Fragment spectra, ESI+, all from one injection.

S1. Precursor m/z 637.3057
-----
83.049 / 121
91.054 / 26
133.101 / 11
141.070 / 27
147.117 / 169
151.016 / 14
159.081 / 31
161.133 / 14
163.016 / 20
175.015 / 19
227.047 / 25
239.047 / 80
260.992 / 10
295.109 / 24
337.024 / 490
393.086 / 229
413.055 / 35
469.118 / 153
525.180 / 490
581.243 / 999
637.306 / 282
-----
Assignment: Tentative composition C33H51O8P2+. Class: Organic phosphoric acids and derivatives. Estimated probability 0.77. RT 1145 s.
Annotated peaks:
  637.306 = C33H51O8P2+ (precursor)
  581.243 = C29H43O8P2+
  525.180 = C25H35O8P2+
  469.118 = C21H27O8P2+
  393.086 = C15H23O8P2+
  337.024 = C11H15O8P2+
  239.047 = C11H12O4P+
  147.117 = C11H15+
  83.049 = C5H7O+

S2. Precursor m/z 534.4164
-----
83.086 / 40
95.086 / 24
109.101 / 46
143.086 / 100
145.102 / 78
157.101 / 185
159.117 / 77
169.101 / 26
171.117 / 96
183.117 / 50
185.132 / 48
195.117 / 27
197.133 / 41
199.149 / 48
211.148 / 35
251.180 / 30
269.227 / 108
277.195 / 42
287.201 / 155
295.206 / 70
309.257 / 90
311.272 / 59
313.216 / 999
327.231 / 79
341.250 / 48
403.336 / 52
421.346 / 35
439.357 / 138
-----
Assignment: Ion formula C32H56NO5+; adduct and structure open. This ion alone may not settle the call. Much of the strong signal is not assigned to this ion. RT 1163 s.

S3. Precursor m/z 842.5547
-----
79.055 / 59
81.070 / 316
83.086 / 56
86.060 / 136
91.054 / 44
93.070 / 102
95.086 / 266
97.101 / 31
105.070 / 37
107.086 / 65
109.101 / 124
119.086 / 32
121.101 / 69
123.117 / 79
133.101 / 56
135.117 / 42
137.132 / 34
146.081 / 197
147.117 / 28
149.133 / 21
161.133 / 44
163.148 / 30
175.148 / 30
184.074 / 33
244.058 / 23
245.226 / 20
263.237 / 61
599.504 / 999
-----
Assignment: C45H81NO11P+; most likely C45H80NO11P as [M+H]+. No structure assigned. Estimated probability 0.80. RT 1153 s.
Annotated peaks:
  599.504 = C39H67O4+
  263.237 = C18H31O+
  161.133 = C12H17+
  146.081 = C6H12NO3+
  135.117 = C10H15+
  133.101 = C10H13+
  123.117 = C9H15+
  121.101 = C9H13+
  109.101 = C8H13+
  107.086 = C8H11+
  95.086 = C7H11+
  93.070 = C7H9+
  91.054 = C7H7+
  86.060 = C4H8NO+
  83.086 = C6H11+
  81.070 = C6H9+
  79.055 = C6H7+

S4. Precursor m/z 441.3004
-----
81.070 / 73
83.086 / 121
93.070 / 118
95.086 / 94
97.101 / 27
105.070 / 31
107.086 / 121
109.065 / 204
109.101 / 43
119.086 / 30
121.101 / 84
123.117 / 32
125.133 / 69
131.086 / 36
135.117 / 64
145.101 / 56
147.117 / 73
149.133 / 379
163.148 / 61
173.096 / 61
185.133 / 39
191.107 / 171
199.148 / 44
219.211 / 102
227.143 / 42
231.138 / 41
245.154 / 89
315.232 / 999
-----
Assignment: C28H41O4+; most likely C28H40O4 as [M+H]+. No structure assigned. Estimated probability 0.83. RT 1160 s.
Annotated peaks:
  315.232 = C21H31O2+
  245.154 = C16H21O2+
  231.138 = C15H19O2+
  227.143 = C16H19O+
  219.211 = C16H27+
  199.148 = C15H19+
  191.107 = C12H15O2+
  173.096 = C12H13O+
  163.148 = C12H19+
  149.133 = C11H17+
  147.117 = C11H15+
  145.101 = C11H13+
  135.117 = C10H15+
  125.133 = C9H17+
  121.101 = C9H13+
  109.101 = C8H13+
  109.065 = C7H9O+
  107.086 = C8H11+
  95.086 = C7H11+
  93.070 = C7H9+
  83.086 = C6H11+
  81.070 = C6H9+
Ranked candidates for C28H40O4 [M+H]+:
  Jiangxienone, CC(C)C(C)C=CC(C)C1CCC2C(=CC(=O)OC3(C)CCC=CC3=O)C(=O)CCC21C (0.16)
  none of these (0.84)

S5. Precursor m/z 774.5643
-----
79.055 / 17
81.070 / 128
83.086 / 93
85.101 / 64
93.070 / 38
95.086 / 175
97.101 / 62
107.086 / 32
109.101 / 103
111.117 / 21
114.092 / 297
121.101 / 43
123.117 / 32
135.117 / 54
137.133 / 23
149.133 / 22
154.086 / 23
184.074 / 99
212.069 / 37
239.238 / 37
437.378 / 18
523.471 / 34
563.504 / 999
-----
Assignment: [M+H]+ of C42H80NO9P; a weak lead is CCCCCCCCC=CCCCCCCCC(=O)OC(COC(=O)CCCCCCCCCCCC)COP(=O)(O)OCCNC(=O)CCCCC or something close to it. Estimated probability 0.53. RT 1161 s.
Annotated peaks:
  563.504 = C36H67O4+
  184.074 = C5H15NO4P+
  135.117 = C10H15+
  121.101 = C9H13+
  114.092 = C6H12NO+
  109.101 = C8H13+
  97.101 = C7H13+
  95.086 = C7H11+
  85.101 = C6H13+
  83.086 = C6H11+
  81.070 = C6H9+

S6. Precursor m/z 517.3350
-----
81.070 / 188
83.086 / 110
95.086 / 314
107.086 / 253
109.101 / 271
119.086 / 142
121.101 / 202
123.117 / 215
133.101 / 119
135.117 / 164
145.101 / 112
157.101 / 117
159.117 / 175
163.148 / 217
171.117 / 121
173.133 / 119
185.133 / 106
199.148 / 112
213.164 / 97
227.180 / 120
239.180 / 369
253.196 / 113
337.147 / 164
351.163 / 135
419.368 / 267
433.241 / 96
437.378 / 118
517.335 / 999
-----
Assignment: Precursor loses SO3 to 437.378. Low-mass fragments fit 173.133 C13H17+, 171.117 C13H15+, 163.148 C12H19+, 159.117 C12H15+, 157.101 C12H13+, 145.101 C11H13+, 135.117 C10H15+, 133.101 C10H13+, 123.117 C9H15+, 121.101 C9H13+, 119.086 C9H11+, 109.101 C8H13+, 107.086 C8H11+, 95.086 C7H11+, 83.086 C6H11+, 81.070 C6H9+. Tentative formulas, best first: C31H49O4S+ (100% of fragment height). RT 1160 s.

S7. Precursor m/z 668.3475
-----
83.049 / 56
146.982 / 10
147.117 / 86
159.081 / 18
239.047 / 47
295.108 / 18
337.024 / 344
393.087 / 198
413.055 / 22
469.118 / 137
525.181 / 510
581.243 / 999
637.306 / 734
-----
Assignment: Precursor loses CH5N to 637.306. Tentative formulas, best first: C34H54NO10S+ (98% of fragment height). If C34H54NO10S+: peaks explained: 637.306 C33H49O10S+, 581.243 C29H41O10S+, 525.181 C25H33O10S+, 469.118 C21H25O10S+, 393.087 C15H21O10S+, 337.024 C11H13O10S+, 147.117 C11H15+, 83.049 C5H7O+. RT 1146 s.

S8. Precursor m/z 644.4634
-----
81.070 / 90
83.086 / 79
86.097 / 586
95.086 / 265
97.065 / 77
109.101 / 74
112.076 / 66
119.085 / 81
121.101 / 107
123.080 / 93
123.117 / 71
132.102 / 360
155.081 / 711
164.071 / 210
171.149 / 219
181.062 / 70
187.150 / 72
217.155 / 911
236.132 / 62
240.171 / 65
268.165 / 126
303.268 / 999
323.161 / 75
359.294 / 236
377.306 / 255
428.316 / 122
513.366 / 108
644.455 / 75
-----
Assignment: C37H62N3O6+; most likely C37H61N3O6 as [M+H]+. No structure assigned. Estimated probability 0.83. RT 1151 s.
Annotated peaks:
  428.316 = C27H42NO3+
  377.306 = C24H41O3+
  359.294 = C24H39O2+
  323.161 = C16H23N2O5+
  303.268 = C21H35O+
  268.165 = C13H22N3O3+
  240.171 = C12H22N3O2+
  217.155 = C10H21N2O3+
  181.062 = C8H9N2O3+
  171.149 = C9H19N2O+
  164.071 = C9H10NO2+
  155.081 = C7H11N2O2+
  132.102 = C6H14NO2+
  123.117 = C9H15+
  123.080 = C8H11O+
  121.101 = C9H13+
  119.085 = C9H11+
  112.076 = C6H10NO+
  109.101 = C8H13+
  97.065 = C6H9O+
  95.086 = C7H11+
  86.097 = C5H12N+
  83.086 = C6H11+
  81.070 = C6H9+

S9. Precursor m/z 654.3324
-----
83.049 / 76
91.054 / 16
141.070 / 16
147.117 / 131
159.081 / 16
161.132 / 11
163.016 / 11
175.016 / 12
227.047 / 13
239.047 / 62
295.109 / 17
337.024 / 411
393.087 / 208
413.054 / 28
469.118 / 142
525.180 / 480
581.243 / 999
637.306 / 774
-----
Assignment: Tentatively CC(C)(C)c1ccc(OP2(=O)OCC3(CO2)COP(=O)(Oc2ccc(C(C)(C)C)cc2C(C)(C)C)OC3)c(C(C)(C)C)c1 (C33H50O8P2, [M+NH4]+). Estimated probability 0.66. RT 1145 s.
Annotated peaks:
  637.306 = C33H51O8P2+
  581.243 = C29H43O8P2+
  525.180 = C25H35O8P2+
  469.118 = C21H27O8P2+
  393.087 = C15H23O8P2+
  337.024 = C11H15O8P2+
  239.047 = C11H12O4P+
  147.117 = C11H15+
  83.049 = C5H7O+
Ranked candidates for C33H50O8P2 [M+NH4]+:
  CC(C)(C)c1ccc(OP2(=O)OCC3(CO2)COP(=O)(Oc2ccc(C(C)(C)C)cc2C(C)(C)C)OC3)c(C(C)(C)C)c1 (0.66)
  none of these (0.34)

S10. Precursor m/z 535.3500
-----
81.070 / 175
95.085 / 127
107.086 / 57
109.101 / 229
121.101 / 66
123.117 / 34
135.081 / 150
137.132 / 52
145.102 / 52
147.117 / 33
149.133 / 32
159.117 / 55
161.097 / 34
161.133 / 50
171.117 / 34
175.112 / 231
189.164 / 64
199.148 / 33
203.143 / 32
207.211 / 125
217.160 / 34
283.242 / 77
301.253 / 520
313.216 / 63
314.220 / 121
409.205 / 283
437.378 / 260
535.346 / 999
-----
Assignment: Low-mass fragments fit 171.117 C13H15+, 161.133 C12H17+, 159.117 C12H15+, 149.133 C11H17+, 147.117 C11H15+, 145.102 C11H13+, 137.132 C10H17+, 135.081 C9H11O+, 123.117 C9H15+, 121.101 C9H13+, 109.101 C8H13+, 107.086 C8H11+, 95.085 C7H11+, 81.070 C6H9+. RT 1161 s.

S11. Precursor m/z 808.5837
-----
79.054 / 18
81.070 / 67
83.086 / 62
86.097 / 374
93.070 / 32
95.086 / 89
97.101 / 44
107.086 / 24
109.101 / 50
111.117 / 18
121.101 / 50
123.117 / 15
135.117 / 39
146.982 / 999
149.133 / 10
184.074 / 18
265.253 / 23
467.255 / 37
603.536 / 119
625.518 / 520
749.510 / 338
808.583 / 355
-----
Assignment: C44H84NNaO8P+; most likely C44H84NO8P as [M+Na]+. No structure assigned. Class: Glycerophospholipids. Estimated probability 0.72. RT 1155 s.
Annotated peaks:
  808.583 = C44H84NNaO8P+ (precursor)
  749.510 = C41H75NaO8P+
  603.536 = C39H71O4+
  146.982 = C2H5NaO4P+
  121.101 = C9H13+
  109.101 = C8H13+
  97.101 = C7H13+
  95.086 = C7H11+
  86.097 = C5H12N+
  83.086 = C6H11+
  81.070 = C6H9+

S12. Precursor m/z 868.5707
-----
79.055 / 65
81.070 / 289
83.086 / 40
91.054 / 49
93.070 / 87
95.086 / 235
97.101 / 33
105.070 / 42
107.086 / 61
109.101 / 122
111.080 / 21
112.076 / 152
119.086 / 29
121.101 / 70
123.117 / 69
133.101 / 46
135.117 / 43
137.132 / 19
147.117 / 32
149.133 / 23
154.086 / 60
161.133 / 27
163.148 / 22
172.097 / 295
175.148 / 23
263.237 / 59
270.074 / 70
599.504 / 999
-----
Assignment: C47H83NO11P+; most likely C47H82NO11P as [M+H]+. No structure assigned. Estimated probability 0.74. RT 1161 s.
Annotated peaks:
  599.504 = C39H67O4+
  270.074 = C8H17NO7P+
  263.237 = C18H31O+
  172.097 = C8H14NO3+
  154.086 = C8H12NO2+
  135.117 = C10H15+
  133.101 = C10H13+
  123.117 = C9H15+
  121.101 = C9H13+
  112.076 = C6H10NO+
  109.101 = C8H13+
  107.086 = C8H11+
  105.070 = C8H9+
  95.086 = C7H11+
  93.070 = C7H9+
  91.054 = C7H7+
  83.086 = C6H11+
  81.070 = C6H9+
  79.055 = C6H7+

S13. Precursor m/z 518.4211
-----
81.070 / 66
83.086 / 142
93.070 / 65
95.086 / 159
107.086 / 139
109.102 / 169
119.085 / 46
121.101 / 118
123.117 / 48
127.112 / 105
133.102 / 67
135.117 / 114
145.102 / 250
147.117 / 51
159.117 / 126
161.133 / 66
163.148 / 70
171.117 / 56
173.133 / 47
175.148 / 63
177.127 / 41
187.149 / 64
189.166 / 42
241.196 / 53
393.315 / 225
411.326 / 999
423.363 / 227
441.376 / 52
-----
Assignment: Tentative composition C32H56NO4+. Estimated probability 0.59. RT 1152 s.
Annotated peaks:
  423.363 = C30H47O+
  241.196 = C18H25+
  187.149 = C14H19+
  177.127 = C12H17O+
  175.148 = C13H19+
  173.133 = C13H17+
  171.117 = C13H15+
  163.148 = C12H19+
  161.133 = C12H17+
  159.117 = C12H15+
  147.117 = C11H15+
  145.102 = C11H13+
  135.117 = C10H15+
  133.102 = C10H13+
  127.112 = C8H15O+
  123.117 = C9H15+
  121.101 = C9H13+
  119.085 = C9H11+
  109.102 = C8H13+
  107.086 = C8H11+
  95.086 = C7H11+
  93.070 = C7H9+
  83.086 = C6H11+
  81.070 = C6H9+

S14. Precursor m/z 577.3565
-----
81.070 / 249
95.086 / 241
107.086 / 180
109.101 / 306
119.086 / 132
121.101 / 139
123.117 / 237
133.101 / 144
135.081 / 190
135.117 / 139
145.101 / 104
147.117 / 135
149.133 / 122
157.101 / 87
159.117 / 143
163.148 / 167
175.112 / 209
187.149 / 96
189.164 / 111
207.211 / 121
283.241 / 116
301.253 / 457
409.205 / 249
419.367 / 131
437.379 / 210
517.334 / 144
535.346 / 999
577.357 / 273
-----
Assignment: Precursor loses C2H2O to 535.346, C2H4O2 to 517.334. Tentative formulas, best first: C33H53O6S+ (100% of fragment height). If C33H53O6S+: peaks explained: 535.346 C31H51O5S+, 517.334 C31H49O4S+, 437.379 C31H49O+, 419.367 C31H47+, 409.205 C22H33O5S+, 301.253 C21H33O+, 283.241 C21H31+, 207.211 C15H27+, 189.164 C14H21+, 187.149 C14H19+, 175.112 C12H15O+, 163.148 C12H19+, 159.117 C12H15+, 157.101 C12H13+, 149.133 C11H17+, 147.117 C11H15+, 145.101 C11H13+, 135.117 C10H15+, 135.081 C9H11O+, 133.101 C10H13+, 123.117 C9H15+, 121.101 C9H13+, 119.086 C9H11+, 109.101 C8H13+, 107.086 C8H11+, 95.086 C7H11+, 81.070 C6H9+. RT 1160 s.

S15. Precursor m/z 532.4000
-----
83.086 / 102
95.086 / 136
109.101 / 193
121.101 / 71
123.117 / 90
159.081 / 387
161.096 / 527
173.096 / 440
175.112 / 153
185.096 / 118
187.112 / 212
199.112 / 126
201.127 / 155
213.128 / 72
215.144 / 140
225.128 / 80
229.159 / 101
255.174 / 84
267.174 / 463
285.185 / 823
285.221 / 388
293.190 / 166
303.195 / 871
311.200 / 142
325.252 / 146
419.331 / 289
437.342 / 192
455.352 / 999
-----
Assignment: Tentative composition C32H54NO5+. Estimated probability 0.78. RT 1147 s.
Annotated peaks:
  455.352 = C30H47O3+
  437.342 = C30H45O2+
  419.331 = C30H43O+
  325.252 = C23H33O+
  303.195 = C19H27O3+
  285.221 = C20H29O+
  285.185 = C19H25O2+
  267.174 = C19H23O+
  255.174 = C18H23O+
  229.159 = C16H21O+
  225.128 = C16H17O+
  215.144 = C15H19O+
  213.128 = C15H17O+
  201.127 = C14H17O+
  199.112 = C14H15O+
  187.112 = C13H15O+
  185.096 = C13H13O+
  175.112 = C12H15O+
  173.096 = C12H13O+
  161.096 = C11H13O+
  159.081 = C11H11O+
  123.117 = C9H15+
  121.101 = C9H13+
  109.101 = C8H13+
  95.086 = C7H11+
  83.086 = C6H11+

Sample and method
Organism or sample type: Fusarium culmorum
Acquired on: Q-Exactive
Preparation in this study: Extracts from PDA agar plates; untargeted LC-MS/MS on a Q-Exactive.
Treatment: monoculture
Medium: PDA agar
Data set: Fusarium - Serratia Interaction
Keywords: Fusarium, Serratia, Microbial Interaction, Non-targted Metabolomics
